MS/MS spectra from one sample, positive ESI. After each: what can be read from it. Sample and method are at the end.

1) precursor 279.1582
peak_list = [(95.086, 4, "C7H11+ (loss of C9H12O4)"), (107.083, 5), (109.065, 4, "C7H9O+ (loss of C9H14O3)"), (111.114, 4), (113.097, 5, "C7H13O+ (loss of C9H10O3)"), (121.028, 5, "C7H5O2+ (loss of C9H18O2)"), (121.059, 7), (140.083, 4), (145.104, 6), (149.023, 100, "C8H5O3+ (loss of C8H18O)"), (150.022, 12), (151.031, 6), (153.127, 5, "C10H17O+ (loss of C6H6O3)"), (165.099, 4), (166.091, 5), (167.032, 5), (168.040, 6), (197.153, 6, "C12H21O2+ (loss of C4H2O2)"), (200.109, 6), (205.023, 6), (205.084, 20), (205.123, 5, "C13H17O2+ (loss of C3H6O2)"), (206.098, 6), (217.130, 5), (220.102, 4), (221.117, 5, "C13H17O3+ (loss of C3H6O)"), (223.055, 6), (232.064, 5), (235.166, 5), (238.117, 6), (239.143, 4), (243.215, 4), (250.178, 5), (251.110, 6), (261.196, 4), (279.154, 7)]
Interpretation: Ion formula probably C16H23O4+. Likely class: Benzene and substituted derivatives. tR 2.0 min.
Structure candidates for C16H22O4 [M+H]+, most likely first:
Dibutyl phthalate, CCCCOC(=O)c1ccccc1C(=O)OCCCC 0.17
Diisobutyl phthalate, CC(C)COC(=O)c1ccccc1C(=O)OCC(C)C 0.05
something else 0.78

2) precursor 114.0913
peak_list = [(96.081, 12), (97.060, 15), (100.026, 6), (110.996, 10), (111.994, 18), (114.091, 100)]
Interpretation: C6H12NO+; most likely C6H11NO as [M+H]+. No structure assigned. tR 2.0 min.

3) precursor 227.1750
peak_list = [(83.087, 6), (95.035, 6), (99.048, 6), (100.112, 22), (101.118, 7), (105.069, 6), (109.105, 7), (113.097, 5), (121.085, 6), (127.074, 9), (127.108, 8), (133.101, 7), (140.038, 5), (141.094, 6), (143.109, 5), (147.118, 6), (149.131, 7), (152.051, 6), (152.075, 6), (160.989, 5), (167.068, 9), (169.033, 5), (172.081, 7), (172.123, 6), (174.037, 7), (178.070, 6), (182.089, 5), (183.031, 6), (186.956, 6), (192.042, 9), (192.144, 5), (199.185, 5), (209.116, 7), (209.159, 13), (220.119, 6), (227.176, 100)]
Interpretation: Ion formula probably C12H23N2O2+. The call may need more than this one scan. tR 2.0 min.

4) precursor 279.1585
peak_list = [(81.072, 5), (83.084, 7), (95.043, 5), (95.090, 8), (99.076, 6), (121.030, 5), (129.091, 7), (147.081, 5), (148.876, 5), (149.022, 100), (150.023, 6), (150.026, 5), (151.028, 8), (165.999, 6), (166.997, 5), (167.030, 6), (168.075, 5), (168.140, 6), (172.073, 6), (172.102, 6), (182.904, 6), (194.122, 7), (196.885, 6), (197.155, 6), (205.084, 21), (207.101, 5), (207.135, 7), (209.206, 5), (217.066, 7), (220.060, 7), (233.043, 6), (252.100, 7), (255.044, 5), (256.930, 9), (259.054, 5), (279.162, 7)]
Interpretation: C16H23O4+; most likely C16H22O4 as [M+H]+. No structure assigned. Some main peaks are unassigned, so the spectrum may be mixed. tR 2.0 min.

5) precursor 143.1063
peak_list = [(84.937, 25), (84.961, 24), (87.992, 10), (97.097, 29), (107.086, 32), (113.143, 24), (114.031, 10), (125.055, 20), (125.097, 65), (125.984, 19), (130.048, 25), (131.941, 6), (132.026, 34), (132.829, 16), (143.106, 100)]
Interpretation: C8H15O2+; most likely C8H14O2 as [M+H]+. No structure assigned. tR 2.0 min.

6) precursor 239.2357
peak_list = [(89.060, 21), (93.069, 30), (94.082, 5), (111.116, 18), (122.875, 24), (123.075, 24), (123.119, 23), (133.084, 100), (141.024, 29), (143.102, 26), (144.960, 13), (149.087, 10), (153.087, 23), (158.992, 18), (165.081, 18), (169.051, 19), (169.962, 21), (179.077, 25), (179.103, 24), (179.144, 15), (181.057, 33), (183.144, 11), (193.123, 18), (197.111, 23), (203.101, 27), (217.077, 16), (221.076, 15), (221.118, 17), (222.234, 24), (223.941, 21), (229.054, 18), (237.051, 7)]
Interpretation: Ion formula probably C16H31O+. A better scan would help confirm this. Some main peaks are unassigned, so the spectrum may be mixed. tR 2.1 min.

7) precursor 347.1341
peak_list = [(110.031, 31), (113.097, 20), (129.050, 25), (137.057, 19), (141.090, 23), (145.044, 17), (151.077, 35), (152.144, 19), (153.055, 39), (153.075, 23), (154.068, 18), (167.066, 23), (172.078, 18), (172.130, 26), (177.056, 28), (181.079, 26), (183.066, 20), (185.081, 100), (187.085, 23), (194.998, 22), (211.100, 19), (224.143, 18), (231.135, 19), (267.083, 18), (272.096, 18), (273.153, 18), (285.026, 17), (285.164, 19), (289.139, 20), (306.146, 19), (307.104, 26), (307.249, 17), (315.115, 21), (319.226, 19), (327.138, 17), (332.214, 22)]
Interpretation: C15H23O9+; most likely C15H22O9 as [M+H]+. No structure assigned. Some main peaks are unassigned, so the spectrum may be mixed. tR 2.1 min.

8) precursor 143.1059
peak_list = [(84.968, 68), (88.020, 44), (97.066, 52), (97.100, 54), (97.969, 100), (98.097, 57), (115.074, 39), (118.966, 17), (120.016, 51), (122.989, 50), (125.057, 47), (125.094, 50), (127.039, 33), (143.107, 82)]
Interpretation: Composition C8H15O2+; not identified further. A better scan would help confirm this. Some main peaks are unassigned, so the spectrum may be mixed. tR 2.1 min.

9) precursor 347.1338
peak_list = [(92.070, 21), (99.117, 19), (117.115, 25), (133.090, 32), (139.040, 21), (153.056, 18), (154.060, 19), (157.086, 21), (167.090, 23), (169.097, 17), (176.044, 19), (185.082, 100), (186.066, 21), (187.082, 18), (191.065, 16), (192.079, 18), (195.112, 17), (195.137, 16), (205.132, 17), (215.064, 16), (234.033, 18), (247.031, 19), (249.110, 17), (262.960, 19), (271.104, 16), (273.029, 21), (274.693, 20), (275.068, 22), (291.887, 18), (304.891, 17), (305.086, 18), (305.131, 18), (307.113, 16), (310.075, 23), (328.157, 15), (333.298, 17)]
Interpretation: C15H23O9+; most likely C15H22O9 as [M+H]+. No structure assigned. Some main peaks are unassigned, so the spectrum may be mixed. tR 2.2 min.

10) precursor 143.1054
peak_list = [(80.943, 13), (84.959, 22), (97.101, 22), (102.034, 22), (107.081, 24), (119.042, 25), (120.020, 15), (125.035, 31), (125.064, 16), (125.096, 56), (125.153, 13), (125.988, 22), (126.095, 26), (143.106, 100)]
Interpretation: Low-mass fragments fit 125.096 C8H13O+, 97.101 C7H13+. tR 2.2 min.

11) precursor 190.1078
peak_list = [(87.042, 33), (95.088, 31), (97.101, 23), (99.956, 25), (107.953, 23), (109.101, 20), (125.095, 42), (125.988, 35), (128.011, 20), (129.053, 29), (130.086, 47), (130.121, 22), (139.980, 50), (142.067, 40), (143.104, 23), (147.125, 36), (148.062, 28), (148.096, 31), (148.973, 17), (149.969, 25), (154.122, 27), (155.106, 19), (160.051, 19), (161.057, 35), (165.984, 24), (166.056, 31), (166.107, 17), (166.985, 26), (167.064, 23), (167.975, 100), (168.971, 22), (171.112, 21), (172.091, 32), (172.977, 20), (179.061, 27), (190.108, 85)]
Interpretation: Ion formula probably C8H16NO4+. Some main peaks are unassigned, so the spectrum may be mixed. tR 2.2 min.

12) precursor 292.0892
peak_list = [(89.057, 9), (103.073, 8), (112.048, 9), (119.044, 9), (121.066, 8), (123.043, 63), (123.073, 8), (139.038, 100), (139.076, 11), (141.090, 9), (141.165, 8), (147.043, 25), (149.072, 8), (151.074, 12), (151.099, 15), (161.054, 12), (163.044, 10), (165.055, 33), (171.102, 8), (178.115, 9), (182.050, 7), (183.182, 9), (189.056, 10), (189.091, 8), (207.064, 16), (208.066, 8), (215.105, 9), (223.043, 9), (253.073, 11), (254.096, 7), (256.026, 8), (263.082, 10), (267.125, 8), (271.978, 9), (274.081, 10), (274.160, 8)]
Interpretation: No annotation. tR 2.2 min.

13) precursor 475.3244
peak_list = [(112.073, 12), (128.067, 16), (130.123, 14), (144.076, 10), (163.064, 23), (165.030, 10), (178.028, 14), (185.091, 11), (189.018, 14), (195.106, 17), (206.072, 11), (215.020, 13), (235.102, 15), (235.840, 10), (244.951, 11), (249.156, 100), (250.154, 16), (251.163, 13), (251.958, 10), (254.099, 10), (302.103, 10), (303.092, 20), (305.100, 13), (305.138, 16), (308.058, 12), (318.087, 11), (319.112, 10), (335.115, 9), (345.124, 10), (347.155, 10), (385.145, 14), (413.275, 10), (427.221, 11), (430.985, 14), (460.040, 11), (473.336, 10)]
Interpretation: Low-mass fragments fit 144.076 C5H10N3O2+, 130.123 C7H16NO+. tR 2.2 min.

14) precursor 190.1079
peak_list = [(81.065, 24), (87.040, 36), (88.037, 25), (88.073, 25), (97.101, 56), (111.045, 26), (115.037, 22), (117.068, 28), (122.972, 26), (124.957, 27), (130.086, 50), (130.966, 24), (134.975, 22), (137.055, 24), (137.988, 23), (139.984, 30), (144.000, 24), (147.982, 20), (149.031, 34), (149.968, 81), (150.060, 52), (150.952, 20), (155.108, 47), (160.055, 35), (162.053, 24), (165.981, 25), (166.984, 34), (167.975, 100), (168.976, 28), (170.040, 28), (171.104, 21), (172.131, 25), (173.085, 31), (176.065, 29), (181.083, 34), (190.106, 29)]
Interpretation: Ion formula probably C8H16NO4+. Some main peaks are unassigned, so the spectrum may be mixed. tR 2.3 min.

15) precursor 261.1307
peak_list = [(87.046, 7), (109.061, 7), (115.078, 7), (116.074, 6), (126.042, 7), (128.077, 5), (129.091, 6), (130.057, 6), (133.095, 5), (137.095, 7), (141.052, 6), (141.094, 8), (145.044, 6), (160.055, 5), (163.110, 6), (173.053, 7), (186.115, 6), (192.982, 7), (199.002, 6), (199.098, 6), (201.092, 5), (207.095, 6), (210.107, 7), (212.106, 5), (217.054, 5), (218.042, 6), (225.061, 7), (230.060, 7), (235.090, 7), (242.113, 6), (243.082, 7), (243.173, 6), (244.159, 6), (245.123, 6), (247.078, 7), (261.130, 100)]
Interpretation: Ion formula probably C10H22NaO6+. This ion alone may not settle the call. tR 2.3 min.

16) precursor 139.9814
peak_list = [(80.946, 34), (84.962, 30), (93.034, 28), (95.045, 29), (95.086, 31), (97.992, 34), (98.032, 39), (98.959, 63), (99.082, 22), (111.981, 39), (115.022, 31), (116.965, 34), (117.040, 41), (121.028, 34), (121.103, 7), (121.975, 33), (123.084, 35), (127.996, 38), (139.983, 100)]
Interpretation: No annotation. tR 2.3 min.

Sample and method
Listed for the study as a whole: Homo sapiens, environmental samples
MS platform: maXis
Preparation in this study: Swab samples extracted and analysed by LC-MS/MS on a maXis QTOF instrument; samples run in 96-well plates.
Sample: material: house wall surface
Data set: Amazon skin and environmental samples
Keywords: Amazon, skin, environment
